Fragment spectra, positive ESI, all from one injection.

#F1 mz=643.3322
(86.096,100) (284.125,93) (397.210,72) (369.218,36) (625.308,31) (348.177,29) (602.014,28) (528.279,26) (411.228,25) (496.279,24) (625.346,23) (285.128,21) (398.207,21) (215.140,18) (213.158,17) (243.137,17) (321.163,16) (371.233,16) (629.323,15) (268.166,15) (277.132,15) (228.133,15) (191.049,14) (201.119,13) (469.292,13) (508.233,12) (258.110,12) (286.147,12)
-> Small ions: 86.096 C5H12N+. Often a marker: 86.096 (leucine or isoleucine immonium); isomers are possible. tR 2.8 min.

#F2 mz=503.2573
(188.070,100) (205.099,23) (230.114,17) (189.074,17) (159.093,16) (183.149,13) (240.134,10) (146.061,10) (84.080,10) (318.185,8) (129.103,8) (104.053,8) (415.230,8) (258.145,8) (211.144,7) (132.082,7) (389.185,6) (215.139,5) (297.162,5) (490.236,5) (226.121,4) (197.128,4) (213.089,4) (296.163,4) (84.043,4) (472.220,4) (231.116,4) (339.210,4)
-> Small ions: 129.103 C6H13N2O+, 84.080 C5H10N+. tR 2.7 min.

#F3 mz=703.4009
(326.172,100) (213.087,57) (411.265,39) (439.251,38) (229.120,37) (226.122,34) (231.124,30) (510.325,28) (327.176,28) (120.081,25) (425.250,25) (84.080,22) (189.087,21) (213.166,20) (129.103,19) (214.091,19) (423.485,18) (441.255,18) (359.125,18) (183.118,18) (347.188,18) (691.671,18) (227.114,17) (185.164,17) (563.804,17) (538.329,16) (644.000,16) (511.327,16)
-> Small ions: 120.081 C8H10N+. Often a marker: 120.081 (phenylalanine immonium); isomers are possible. tR 3.2 min.

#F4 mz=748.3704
(415.238,100) (211.144,58)(C11H19N2O2+) (183.150,54)(C10H19N2O+) (416.239,43) (86.097,23)(C5H12N+) (316.135,22) (432.192,21) (104.053,20)(C4H10NS+) (230.112,17) (229.156,17)(C11H21N2O3+) (573.176,16)(C27H31N3O9S+•) (295.172,15) (490.193,14)(C22H28N5O8+) (365.706,14) (576.100,14) (227.115,14) (713.167,14) (100.093,14) (372.975,13) (509.300,13) (203.106,13)(C13H15O2+) (167.086,13)(C13H11+) (318.184,13) (166.065,12) (693.281,12) (157.096,12) (212.154,12) (402.723,12)
-> Ion formula probably C35H54N7O9S+. tR 3.0 min.
Candidates for C35H53N7O9S [M+H]+, with the chance of each: 0.22 CSCCC(NC(=O)C(NC(=O)C(N)C(C)O)C(C)O)C(=O)N1CCCC1C(=O)NC(CC(C)C)C(=O)NC(Cc1c[nH]c2ccccc12)C(=O)O; 0.78 something else

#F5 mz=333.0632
(333.062,100)(C12H14N4NaO4S+ (precursor)) (130.065,46)(C9H8N+) (170.060,12) (98.006,10)(C4H4NS+) (201.088,9) (230.049,8)(C9H12NO4S+) (205.065,8) (219.077,8)(C11H11N2O3+) (245.103,8)(C12H13N4O2+ loss of HNaO2S) (248.903,8) (109.045,8) (304.873,8) (93.068,7) (287.947,7) (260.899,7) (287.000,6) (295.206,6) (198.893,6) (271.928,6) (131.065,6) (162.066,6)(C8H8N3O+) (203.004,6) (210.071,6) (295.018,6) (331.208,6) (141.103,6) (259.082,6) (145.043,6)(C5H9N2OS+)
-> [M+Na]+ of C12H14N4O4S; a weak lead is Sulfadimethoxine, COc1cc(NS(=O)(=O)c2ccc(N)cc2)nc(OC)n1 or something close to it. Another ion of the same compound would help confirm this. tR 3.4 min.

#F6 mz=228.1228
(182.119,100) (126.055,80)(C6H8NO2+) (140.071,56)(C7H10NO2+ loss of C4H8O2) (113.046,47) (114.052,36) (228.124,34)(C11H18NO4+ (precursor)) (139.064,14)(C7H9NO2+•) (84.045,13)(C4H6NO+) (211.147,12) (159.981,12) (177.022,11) (80.060,11) (105.015,11) (158.056,10) (109.036,9) (141.114,9) (184.045,9) (212.143,9) (96.075,9) (114.090,9) (75.953,8) (79.056,8) (139.083,8) (183.117,8) (110.057,7) (204.036,7) (226.105,7) (84.960,7)
-> Ion formula probably C11H18NO4+. tR 2.7 min.

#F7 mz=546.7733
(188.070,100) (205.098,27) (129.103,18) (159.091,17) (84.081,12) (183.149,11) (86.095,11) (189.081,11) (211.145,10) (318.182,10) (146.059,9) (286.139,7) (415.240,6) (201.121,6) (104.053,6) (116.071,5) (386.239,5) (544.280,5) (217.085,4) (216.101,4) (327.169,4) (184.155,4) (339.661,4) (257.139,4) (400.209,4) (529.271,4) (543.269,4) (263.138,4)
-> Small ions: 159.091 C10H11N2+, 116.071 C5H10NO2+, 84.081 C5H10N+. Often a marker: 159.091 (tryptophan immonium); isomers are possible. tR 2.7 min.

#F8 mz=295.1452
(120.080,100)(C8H10N+) (130.064,26) (105.070,19)(C8H9+) (222.126,16) (206.105,15)(C11H14N2O2+•) (178.882,15) (147.047,11) (113.035,10)(C4H5N2O2+) (203.094,10)(C12H13NO2+•) (230.956,10) (85.038,10) (151.109,10) (131.078,10) (159.067,10) (84.959,9) (91.055,9) (168.860,9) (222.075,9) (251.128,9) (293.175,9) (132.089,9) (137.003,9) (155.999,9) (174.897,8) (172.950,8) (223.933,8) (176.936,8) (140.918,7)
-> C18H19N2O2+; most likely C18H18N2O2 as [M+H]+. No structure assigned. This scan alone may not settle the call. tR 3.5 min.

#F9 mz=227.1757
(86.096,100)(C5H12N+) (154.159,33)(C10H20N+ loss of C2H3NO2) (98.096,18)(C6H12N+) (114.091,15)(C6H12NO+) (84.080,9)(C5H10N+) (227.173,8)(C12H23N2O2+ (precursor)) (128.950,8) (114.037,6) (221.954,6) (151.050,5) (155.163,5) (97.964,5) (85.037,5) (87.103,5) (110.060,5)(C6H8NO+) (113.962,5) (97.065,5)(C6H9O+) (144.992,5) (182.060,5) (163.937,4) (113.032,4) (151.026,4) (112.108,4) (136.930,4) (183.074,4) (188.870,4) (225.049,4) (154.941,4)
-> Ion formula probably C12H23N2O2+. tR 3.2 min.

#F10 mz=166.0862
(120.080,100)(C8H10N+ loss of CH2O2) (84.959,65) (103.053,57)(C8H7+ loss of CH5NO2) (93.072,25) (77.038,23)(C6H5+ loss of C3H7NO2) (123.097,11) (94.070,10) (119.074,9) (120.039,9) (94.054,9) (91.053,8) (105.069,8)(C8H9+ loss of CH3NO2) (139.980,8) (164.093,8) (104.056,8) (110.059,7) (122.035,7) (124.098,7) (149.060,7)(C9H9O2+ loss of NH3) (104.889,6) (81.056,5) (135.089,4)
-> [M+H]+ of C9H11NO2; a weak lead is Phenylalanine, NC(Cc1ccccc1)C(=O)O or something close to it. tR 2.7 min.
Candidates for C9H11NO2 [M+H]+, with the chance of each: 0.42 Phenylalanine, NC(Cc1ccccc1)C(=O)O; 0.58 something else

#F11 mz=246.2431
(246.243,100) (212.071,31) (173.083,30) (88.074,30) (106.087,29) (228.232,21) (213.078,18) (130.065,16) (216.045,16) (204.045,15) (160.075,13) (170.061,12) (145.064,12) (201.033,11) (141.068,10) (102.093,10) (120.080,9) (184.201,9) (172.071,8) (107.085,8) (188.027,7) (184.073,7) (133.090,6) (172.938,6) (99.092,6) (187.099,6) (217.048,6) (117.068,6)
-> Ion formula probably C14H32NO2+. Some main peaks are unassigned, so the spectrum may be mixed. tR 3.6 min.

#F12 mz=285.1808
(86.097,100)(C5H12N+) (84.045,85)(C4H6NO+) (197.128,57)(C10H17N2O2+ loss of C4H8O2) (132.104,38) (141.066,15)(C6H9N2O2+) (178.928,12) (218.970,11) (133.107,11) (120.080,10)(C8H10N+) (111.062,9) (145.021,9) (218.913,9) (103.062,9) (265.052,8) (261.014,8) (87.101,8) (131.004,8) (198.135,8) (86.047,8) (206.002,8) (244.934,8) (132.080,7)(C9H10N+) (125.101,7) (212.107,7) (158.012,7) (199.144,7)(C10H19N2O2+ loss of C4H6O2) (283.049,7) (155.038,6)
-> C14H25N2O4+; most likely C14H24N2O4 as [M+H]+. No structure assigned. tR 3.5 min.

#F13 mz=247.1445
(120.081,100)(C8H10N+) (174.127,27)(C12H16N+ loss of C2H3NO2) (156.090,12) (103.053,8)(C8H7+) (82.066,8) (113.038,8)(C9H5+) (106.074,7) (148.077,7) (100.080,7) (131.064,6) (91.053,6) (133.019,6) (194.974,6) (206.977,5) (146.065,5) (85.038,5) (112.111,5)(C7H14N+) (145.097,5)(C6H13N2O2+) (121.080,5) (184.041,5) (122.070,5) (155.075,5) (139.062,5) (175.130,5) (220.152,5) (118.060,4) (217.136,4) (195.057,4)
-> Ion formula probably C14H19N2O2+. tR 3.0 min.

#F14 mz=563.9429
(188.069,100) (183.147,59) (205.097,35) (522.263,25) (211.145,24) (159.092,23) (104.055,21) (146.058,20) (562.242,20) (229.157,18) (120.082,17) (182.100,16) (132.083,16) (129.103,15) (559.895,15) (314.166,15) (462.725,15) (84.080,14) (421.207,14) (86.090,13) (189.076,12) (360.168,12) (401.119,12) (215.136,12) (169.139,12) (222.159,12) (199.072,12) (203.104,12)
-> Small ions: 159.092 C10H11N2+, 129.103 C6H13N2O+, 84.080 C5H10N+. Often a marker: 159.092 (tryptophan immonium); isomers are possible. tR 2.7 min.

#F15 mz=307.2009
(120.081,100)(C8H10N+) (166.085,41)(C9H12NO2+) (118.069,19) (208.132,17) (126.055,14)(C6H8NO2+) (190.148,14) (97.966,13) (167.088,11) (110.058,11) (178.014,11) (240.915,11) (126.020,11) (254.130,11) (96.993,10) (161.096,10)(C11H13O+) (212.049,10) (121.079,10) (124.941,9) (199.841,9) (279.903,9) (237.052,9) (221.132,9) (270.883,9) (237.885,8) (286.994,8) (81.043,5)
-> Ion formula probably C17H27N2O3+. Likely class: Carboxylic acids and derivatives. tR 3.2 min.

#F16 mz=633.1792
(633.179,100)(C28H34NaO15+ (precursor)) (331.099,19)(C12H20NaO9+) (303.088,8)(C16H15O6+) (483.111,6) (325.073,4)(C9H18NaO11+) (153.018,4)(C7H5O4+) (341.026,3)(C15H10NaO8+) (85.028,3)(C4H5O2+) (177.053,2) (377.053,2)(C8H18NaO15+) (487.120,2)(C22H24NaO11+) (359.044,2) (503.082,2)(C21H20NaO13+) (120.081,2) (284.127,2) (86.095,2) (484.115,2) (476.115,1) (401.053,1) (612.317,1) (622.027,1) (245.127,1) (322.062,1) (337.049,1) (445.177,1) (395.067,1) (87.098,1) (289.097,1)
-> [M+Na]+ of C28H34O15; probably Hesperidin, COc1ccc(C2CC(=O)c3c(O)cc(OC4OC(COC5OC(C)C(O)C(O)C5O)C(O)C(O)C4O)cc3O2)cc1O or a near isomer. Likely class: Flavonoids. tR 2.9 min.
Candidates for C28H34O15 [M+Na]+, with the chance of each: 0.30 Hesperidin, COc1ccc(C2CC(=O)c3c(O)cc(OC4OC(COC5OC(C)C(O)C(O)C5O)C(O)C(O)C4O)cc3O2)cc1O; 0.10 Neohesperidin, COc1ccc(C2CC(=O)c3c(O)cc(OC4OC(CO)C(O)C(O)C4OC4OC(C)C(O)C(O)C4O)cc3O2)cc1O; 0.04 COc1cc(C2CC(=O)c3c(O)cc(OC4OC(CO)C(O)C(O)C4OC4OC(C)C(O)C(O)C4O)cc3O2)ccc1O; 0.56 something else

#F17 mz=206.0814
(118.066,100)(C8H8N+ loss of C3H4O3) (130.064,71)(C9H8N+ indolylmethyl (quinolinium)) (146.061,31)(C9H8NO+ loss of C2H4O2) (160.076,27)(C10H10NO+ loss of CH2O2) (132.079,25) (170.058,25) (115.053,21) (142.067,15) (188.071,15)(C11H10NO2+ loss of H2O) (103.056,13) (117.056,13) (145.081,9) (129.069,7)(C10H9+ loss of CH3NO3) (171.067,7) (143.075,7) (140.969,6) (131.061,6) (90.044,5) (165.960,5) (116.058,5) (132.044,5)(C8H6NO+ loss of C3H6O2) (158.060,5)(C10H8NO+ loss of CH4O2) (144.080,5) (147.061,5) (93.058,4) (131.089,4) (204.143,4) (161.081,4)
-> [M+H]+ of C11H11NO3, probably Indolelactic acid, O=C(O)C(O)Cc1c[nH]c2ccccc12. This scan alone may not settle the call. tR 2.8 min.
Candidates for C11H11NO3 [M+H]+, with the chance of each: 0.83 Indolelactic acid, O=C(O)C(O)Cc1c[nH]c2ccccc12; 0.17 something else

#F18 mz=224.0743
(135.026,100)(C8H7S+ loss of C3H7NO2) (120.080,44) (91.055,30)(C7H7+) (103.054,18)(C8H7+) (179.117,15) (136.035,14)(C8H8S+•) (164.104,13) (95.088,12) (114.893,11) (171.094,11) (112.039,11)(C5H6NO2+) (118.060,11) (97.977,11) (104.021,10) (119.051,10) (147.030,9) (181.072,9) (219.097,9) (133.083,9) (137.019,9) (144.076,9) (105.075,9) (117.057,9) (116.967,9) (119.069,8) (199.090,8) (90.944,8) (136.928,8)
-> Ion formula probably C11H14NO2S+. tR 2.6 min.
Candidates for C11H13NO2S [M+H]+, with the chance of each: 0.39 2-benzyl-1,3-thiazolidine-4-carboxylic acid, O=C(O)C1CSC(Cc2ccccc2)N1; 0.21 2-(4-methylphenyl)-1,3-thiazolidine-4-carboxylic acid, Cc1ccc(C2NC(C(=O)O)CS2)cc1; 0.04 2-(2-methylphenyl)-1,3-thiazolidine-4-carboxylic acid, Cc1ccccc1C1NC(C(=O)O)CS1; 0.36 something else

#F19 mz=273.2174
(86.096,100)(C5H12N+) (132.102,65)(C6H14NO2+) (174.152,22) (267.091,13) (133.104,13) (96.044,12)(C5H6NO+) (230.166,10) (180.110,9) (187.974,9) (187.026,8) (253.938,8) (136.930,8) (218.098,8) (98.072,7) (171.117,7) (119.952,7) (210.881,7) (213.880,7) (240.039,7) (230.116,7) (197.056,7) (198.091,6) (160.039,6) (222.882,6) (133.046,6) (156.967,6) (162.912,6) (113.963,6)
-> Ion formula probably C14H29N2O3+. tR 3.0 min.
Candidates for C14H28N2O3 [M+H]+, with the chance of each: 0.07 2-(heptylcarbamoylamino)-4-methylpentanoic acid, CCCCCCCNC(=O)NC(CC(C)C)C(=O)O; 0.06 2-(heptan-2-ylcarbamoylamino)-4-methylpentanoic acid, CCCCCC(C)NC(=O)NC(CC(C)C)C(=O)O; 0.06 2-(4-methylhexan-2-ylcarbamoylamino)hexanoic acid, CCCCC(NC(=O)NC(C)CC(C)CC)C(=O)O; 0.05 2-(5-methylhexylcarbamoylamino)hexanoic acid, CCCCC(NC(=O)NCCCCC(C)C)C(=O)O; 0.05 2-(heptan-2-ylcarbamoylamino)hexanoic acid, CCCCCC(C)NC(=O)NC(CCCC)C(=O)O; 0.71 something else

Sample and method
Organism or sample type: Bifidobacterium longum
Mass spectrometer: maXis
Preparation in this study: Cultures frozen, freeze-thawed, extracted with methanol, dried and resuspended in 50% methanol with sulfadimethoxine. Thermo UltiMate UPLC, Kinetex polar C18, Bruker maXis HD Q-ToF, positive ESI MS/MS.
Medium: fecal culture medium with bile salts
Extract: methanol
Material: bacterial culture
Method: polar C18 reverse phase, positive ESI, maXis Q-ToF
Time: 72 h anaerobic incubation
Strain: Bifidobacterium longum subsp. longum 2_2B
Study: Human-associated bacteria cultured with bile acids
